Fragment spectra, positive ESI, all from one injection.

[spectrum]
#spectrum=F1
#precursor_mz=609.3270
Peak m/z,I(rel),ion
148.075,49,C9H10NO+
150.092,18,C9H12NO+
166.086,100,C9H12NO2+
167.090,16,
168.101,25,C9H14NO2+
273.159,15,C16H21N2O2+
291.171,59,
293.183,35,
607.312,46,
609.325,55,C33H45N4O7+ precursor
ID: Likely formula C33H44N4O7 ([M+H]+, ion C33H45N4O7+). tR 4.9 min.
Ranked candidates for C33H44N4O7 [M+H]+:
- 0.06 CCC1=C(C)C(Cc2[nH]c(Cc3[nH]c(CC4NC(=O)C(C)=C4CCO)c(C)c3CCC(=O)O)c(CCC(=O)O)c2C)NC1=O
- 0.05 CCC1C(=O)NC(Cc2[nH]c(Cc3[nH]c(C=C4NC(=O)C(C)C4CC)c(C)c3CCC(=O)O)c(CCC(=O)O)c2C)C1=CO
- 0.04 CCC1=C(C)C(O)(Cc2[nH]c(Cc3[nH]c(C=C4NC(=O)C(C)C4CC)c(C)c3CCC(=O)O)c(CCC(=O)O)c2C)NC1=O
- 0.85 other

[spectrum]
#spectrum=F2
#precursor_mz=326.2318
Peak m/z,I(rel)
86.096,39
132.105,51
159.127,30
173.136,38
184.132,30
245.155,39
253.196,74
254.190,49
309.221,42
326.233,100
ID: Best ion formula, uncertain: C18H32NO4+. The call may need more than this one scan. Some main peaks are unassigned, so the spectrum may be mixed. tR 4.9 min.

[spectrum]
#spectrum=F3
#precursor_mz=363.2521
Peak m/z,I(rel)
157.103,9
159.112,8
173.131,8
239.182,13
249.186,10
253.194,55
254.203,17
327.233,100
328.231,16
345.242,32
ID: Composition C22H35O4+; not identified further. tR 4.9 min.

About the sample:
Sample origin: Mus musculus
Instrument: Bruker impact HD (Q-TOF)
Time: embryonic day 15.5
Project: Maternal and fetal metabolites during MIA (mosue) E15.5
Tags: pregnancy, microbiome, fetomaternal, E15.5
Repository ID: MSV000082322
